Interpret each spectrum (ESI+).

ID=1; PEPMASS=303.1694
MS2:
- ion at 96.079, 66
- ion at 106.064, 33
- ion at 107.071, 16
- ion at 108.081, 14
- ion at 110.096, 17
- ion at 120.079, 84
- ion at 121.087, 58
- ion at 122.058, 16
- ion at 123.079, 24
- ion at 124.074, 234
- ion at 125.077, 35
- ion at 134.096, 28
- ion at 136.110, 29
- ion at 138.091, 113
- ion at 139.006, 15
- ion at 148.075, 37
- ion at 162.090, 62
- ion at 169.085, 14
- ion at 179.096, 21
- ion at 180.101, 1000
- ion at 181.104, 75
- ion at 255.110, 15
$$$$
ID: Ion formula probably C17H23N2O3+. Retention 4.3 min.
Annotated peaks: 180.101 C10H14NO2+ | 162.090 C10H12NO+ | 138.091 C8H12NO+ | 124.074 C7H10NO+ | 120.079 C8H10N+

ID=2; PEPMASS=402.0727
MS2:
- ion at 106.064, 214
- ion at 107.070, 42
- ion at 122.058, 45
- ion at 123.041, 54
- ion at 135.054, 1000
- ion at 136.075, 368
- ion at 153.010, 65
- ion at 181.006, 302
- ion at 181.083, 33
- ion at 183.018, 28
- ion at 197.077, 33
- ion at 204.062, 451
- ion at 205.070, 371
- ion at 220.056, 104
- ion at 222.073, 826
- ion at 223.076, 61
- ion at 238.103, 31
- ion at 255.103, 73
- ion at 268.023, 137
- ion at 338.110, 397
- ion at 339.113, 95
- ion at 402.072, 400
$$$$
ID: [M+H]+ of C16H14F3N3O4S, probably Cc1c(OCC(F)(F)F)ccnc1CS(=O)(=O)c1nc2ccc(O)cc2[nH]1. Likely class: Benzimidazoles. Retention 4.3 min.
Candidates for C16H14F3N3O4S [M+H]+, with the chance of each: 0.70 Cc1c(OCC(F)(F)F)ccnc1CS(=O)(=O)c1nc2ccc(O)cc2[nH]1 | 0.04 Cc1c(OCC(F)(F)F)cc[n+]([O-])c1CS(=O)(=O)c1nc2ccccc2[nH]1 | 0.26 not listed
Annotated peaks: 402.072 C16H15F3N3O4S+ precursor | 338.110 C16H15F3N3O2+ (O2S lost) | 268.023 C9H9F3NO3S+ (piece *S(=O)(=O)Cc1nccc(OCC(F)(F)F)c1C) | 222.073 C12H13FNS+ | 205.070 C9H10F3NO+• | 204.062 C9H9F3NO+ (piece *Cc1nccc(OCC(F)(F)F)c1C) | 153.010 C3H3F2N2O3+ | 136.075 C8H10NO+ | 135.054 C7H7N2O+ (piece *c1nc2ccc(O)cc2[nH]1) | 107.070 C4H11O3+ | 106.064 C7H8N+

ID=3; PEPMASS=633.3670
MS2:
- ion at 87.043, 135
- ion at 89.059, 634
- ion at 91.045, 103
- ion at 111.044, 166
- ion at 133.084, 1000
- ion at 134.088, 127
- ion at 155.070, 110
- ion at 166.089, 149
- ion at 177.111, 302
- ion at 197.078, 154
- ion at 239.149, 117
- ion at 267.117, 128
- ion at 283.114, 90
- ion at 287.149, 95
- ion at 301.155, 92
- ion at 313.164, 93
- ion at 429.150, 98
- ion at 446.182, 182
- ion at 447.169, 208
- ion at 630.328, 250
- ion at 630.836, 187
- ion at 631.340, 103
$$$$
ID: By mass alone: 111.044 C6H7O2+, 89.059 C4H9O2+, 87.043 C4H7O2+. Possible markers: 89.059 (polyethylene glycol unit). Retention 4.4 min.

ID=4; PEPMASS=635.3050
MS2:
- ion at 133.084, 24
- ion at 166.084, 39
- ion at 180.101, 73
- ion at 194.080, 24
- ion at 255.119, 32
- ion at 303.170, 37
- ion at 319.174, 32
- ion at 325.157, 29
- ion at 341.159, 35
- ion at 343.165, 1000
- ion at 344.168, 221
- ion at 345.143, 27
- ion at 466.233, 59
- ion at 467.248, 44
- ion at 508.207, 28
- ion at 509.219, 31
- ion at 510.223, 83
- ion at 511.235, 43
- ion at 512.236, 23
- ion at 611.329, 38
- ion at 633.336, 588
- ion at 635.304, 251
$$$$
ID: Ion formula probably C34H43N4O8+. This scan alone may not settle the call. Retention 4.3 min.
Annotated peaks: 635.304 C34H43N4O8+ precursor | 510.223 C32H32NO5+ | 467.248 C22H35N4O7+ | 343.165 C22H21N3O+• | 180.101 C10H14NO2+

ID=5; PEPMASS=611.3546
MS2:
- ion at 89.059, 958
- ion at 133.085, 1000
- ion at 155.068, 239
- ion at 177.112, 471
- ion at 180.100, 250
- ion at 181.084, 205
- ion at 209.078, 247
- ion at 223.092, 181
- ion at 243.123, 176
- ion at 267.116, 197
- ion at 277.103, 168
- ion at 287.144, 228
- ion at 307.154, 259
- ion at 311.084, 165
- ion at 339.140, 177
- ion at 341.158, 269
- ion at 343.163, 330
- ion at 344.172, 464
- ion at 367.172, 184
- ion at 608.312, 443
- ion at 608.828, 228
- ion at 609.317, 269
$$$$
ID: Ion formula probably C34H52NaO8+. Retention 4.4 min.
Annotated peaks: 367.172 C19H27O7+ | 341.158 C17H25O7+ | 339.140 C15H24NaO7+ | 287.144 C12H24NaO6+ | 277.103 C13H18NaO5+ | 223.092 C10H16NaO4+ | 155.068 C8H11O3+

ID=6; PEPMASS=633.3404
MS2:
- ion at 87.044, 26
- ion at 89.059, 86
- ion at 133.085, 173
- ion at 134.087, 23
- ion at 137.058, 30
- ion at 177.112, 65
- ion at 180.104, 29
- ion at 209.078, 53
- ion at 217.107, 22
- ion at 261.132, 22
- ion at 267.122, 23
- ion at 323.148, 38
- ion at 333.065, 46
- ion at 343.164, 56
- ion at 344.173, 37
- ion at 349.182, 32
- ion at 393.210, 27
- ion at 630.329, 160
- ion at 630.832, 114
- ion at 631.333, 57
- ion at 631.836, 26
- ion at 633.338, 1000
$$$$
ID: By mass alone: 133.085 C6H13O3+, 89.059 C4H9O2+. Possible markers: 133.085 (polyethylene glycol unit), 89.059 (polyethylene glycol unit). Retention 4.4 min.

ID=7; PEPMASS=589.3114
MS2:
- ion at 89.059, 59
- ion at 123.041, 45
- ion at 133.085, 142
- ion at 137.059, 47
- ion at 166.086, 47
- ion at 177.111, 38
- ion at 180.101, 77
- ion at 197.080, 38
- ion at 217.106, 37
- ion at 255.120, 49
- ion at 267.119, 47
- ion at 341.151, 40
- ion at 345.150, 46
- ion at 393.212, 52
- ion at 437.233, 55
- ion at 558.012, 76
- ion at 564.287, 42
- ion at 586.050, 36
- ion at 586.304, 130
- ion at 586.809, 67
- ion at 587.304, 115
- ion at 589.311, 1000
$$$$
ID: By mass alone: 89.059 C4H9O2+. Possible markers: 89.059 (polyethylene glycol unit). Retention 4.3 min.

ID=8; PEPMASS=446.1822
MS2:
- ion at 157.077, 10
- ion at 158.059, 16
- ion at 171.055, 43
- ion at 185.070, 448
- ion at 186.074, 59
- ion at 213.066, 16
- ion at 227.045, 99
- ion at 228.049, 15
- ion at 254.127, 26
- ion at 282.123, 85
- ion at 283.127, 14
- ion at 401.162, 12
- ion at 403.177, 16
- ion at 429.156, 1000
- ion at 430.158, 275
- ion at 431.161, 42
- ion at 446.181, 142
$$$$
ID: Ranked ion formulas (unconfirmed): C23H29ClN3O4+ (75% of fragment height). Retention 4.4 min.

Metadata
Organism listed for the study: Homo sapiens
Mass spectrometer: maXis
Study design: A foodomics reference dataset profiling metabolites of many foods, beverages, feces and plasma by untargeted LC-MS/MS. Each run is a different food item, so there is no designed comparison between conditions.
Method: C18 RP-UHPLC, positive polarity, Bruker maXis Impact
Extract: ethanol
Study: CIAO C18-LC-MS/MS Positive Polarity
